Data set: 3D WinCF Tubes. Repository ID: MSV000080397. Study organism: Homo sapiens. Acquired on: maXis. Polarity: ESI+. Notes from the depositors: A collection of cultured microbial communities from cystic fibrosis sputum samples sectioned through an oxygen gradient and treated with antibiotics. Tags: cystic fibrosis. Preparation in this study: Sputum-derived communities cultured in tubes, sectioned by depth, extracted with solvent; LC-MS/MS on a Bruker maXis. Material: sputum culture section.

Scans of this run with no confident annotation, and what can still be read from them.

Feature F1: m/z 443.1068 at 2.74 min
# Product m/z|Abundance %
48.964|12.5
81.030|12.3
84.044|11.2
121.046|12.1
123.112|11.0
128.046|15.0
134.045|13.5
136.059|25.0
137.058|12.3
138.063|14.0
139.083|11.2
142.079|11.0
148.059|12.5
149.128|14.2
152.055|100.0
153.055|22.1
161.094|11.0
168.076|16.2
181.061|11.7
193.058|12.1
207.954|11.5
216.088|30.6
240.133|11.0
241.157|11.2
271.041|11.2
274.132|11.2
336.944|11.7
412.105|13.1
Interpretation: Small ions: 84.044 C4H6NO+.

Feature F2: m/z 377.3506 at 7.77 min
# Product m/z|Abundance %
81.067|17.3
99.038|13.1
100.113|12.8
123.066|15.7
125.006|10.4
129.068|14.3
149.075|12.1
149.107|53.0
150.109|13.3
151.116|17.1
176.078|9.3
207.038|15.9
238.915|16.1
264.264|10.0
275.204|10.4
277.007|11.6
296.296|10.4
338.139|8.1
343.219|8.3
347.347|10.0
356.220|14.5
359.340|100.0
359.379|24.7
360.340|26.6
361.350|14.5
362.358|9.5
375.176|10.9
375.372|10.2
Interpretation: Losses from the precursor: H2O to 359.340. Formula candidates: C24H45N2O+ 0.87. The first would be C24H44N2O as [M+H]+. If C24H45N2O+: fragments: 359.340 C24H43N2+, 296.296 C19H38NO+, 149.107 C9H13N2+, 100.113 C6H14N+.

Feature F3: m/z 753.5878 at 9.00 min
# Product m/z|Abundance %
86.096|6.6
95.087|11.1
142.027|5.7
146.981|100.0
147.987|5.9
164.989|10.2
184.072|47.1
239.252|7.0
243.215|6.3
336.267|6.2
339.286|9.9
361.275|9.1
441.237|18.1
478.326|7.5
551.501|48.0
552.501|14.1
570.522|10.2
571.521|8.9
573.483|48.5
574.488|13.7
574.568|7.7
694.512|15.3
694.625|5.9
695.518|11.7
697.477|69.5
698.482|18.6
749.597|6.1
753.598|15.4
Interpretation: Best ion formula, uncertain: C41H83N2NaO6P+.

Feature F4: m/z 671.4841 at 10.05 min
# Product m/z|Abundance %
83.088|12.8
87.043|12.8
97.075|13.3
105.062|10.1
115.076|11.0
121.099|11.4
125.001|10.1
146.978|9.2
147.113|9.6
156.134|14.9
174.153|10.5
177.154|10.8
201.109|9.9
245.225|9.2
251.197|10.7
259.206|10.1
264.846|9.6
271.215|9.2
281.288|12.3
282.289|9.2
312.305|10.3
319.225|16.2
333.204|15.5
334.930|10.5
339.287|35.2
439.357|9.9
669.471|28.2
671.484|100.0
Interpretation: Small ions: 115.076 C6H11O2+, 97.075 C5H9N2+, 87.043 C4H7O2+.

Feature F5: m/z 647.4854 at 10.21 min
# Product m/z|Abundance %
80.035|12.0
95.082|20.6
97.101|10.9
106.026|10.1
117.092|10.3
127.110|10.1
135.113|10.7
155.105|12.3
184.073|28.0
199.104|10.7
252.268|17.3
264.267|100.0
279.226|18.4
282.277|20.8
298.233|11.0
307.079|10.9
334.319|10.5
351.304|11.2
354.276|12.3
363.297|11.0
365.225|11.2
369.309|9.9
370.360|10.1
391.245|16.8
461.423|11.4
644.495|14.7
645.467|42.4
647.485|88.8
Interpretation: Small ions: 117.092 C6H13O2+, 97.101 C7H13+.

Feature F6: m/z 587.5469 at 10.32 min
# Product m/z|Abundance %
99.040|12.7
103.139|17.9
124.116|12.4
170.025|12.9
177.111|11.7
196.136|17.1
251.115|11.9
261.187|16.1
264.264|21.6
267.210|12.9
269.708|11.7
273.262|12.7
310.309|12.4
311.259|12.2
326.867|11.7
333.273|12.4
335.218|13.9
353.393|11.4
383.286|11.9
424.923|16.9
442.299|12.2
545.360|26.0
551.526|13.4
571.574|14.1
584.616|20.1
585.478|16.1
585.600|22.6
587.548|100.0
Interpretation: Best ion formula, uncertain: C36H72N2NaO2+. This ion alone may not settle the call.

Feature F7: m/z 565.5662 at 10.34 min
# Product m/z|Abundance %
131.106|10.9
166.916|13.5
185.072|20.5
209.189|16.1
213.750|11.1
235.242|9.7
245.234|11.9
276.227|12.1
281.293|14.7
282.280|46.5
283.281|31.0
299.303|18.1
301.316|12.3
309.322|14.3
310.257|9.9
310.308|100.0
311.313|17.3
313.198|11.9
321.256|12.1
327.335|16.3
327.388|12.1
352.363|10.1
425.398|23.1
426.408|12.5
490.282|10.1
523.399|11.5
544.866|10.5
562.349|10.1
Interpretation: Best ion formula, uncertain: C36H73N2O2+.

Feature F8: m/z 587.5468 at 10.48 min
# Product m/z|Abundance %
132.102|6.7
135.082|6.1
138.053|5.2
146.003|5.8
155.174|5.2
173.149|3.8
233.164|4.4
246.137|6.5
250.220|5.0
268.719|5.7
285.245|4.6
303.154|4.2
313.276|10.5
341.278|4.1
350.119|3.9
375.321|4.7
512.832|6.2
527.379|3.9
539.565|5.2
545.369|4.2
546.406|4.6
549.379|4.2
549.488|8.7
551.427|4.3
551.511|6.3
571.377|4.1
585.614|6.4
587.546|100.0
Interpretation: Ion formula C36H72N2NaO2+; adduct and structure open. This ion alone may not settle the call.
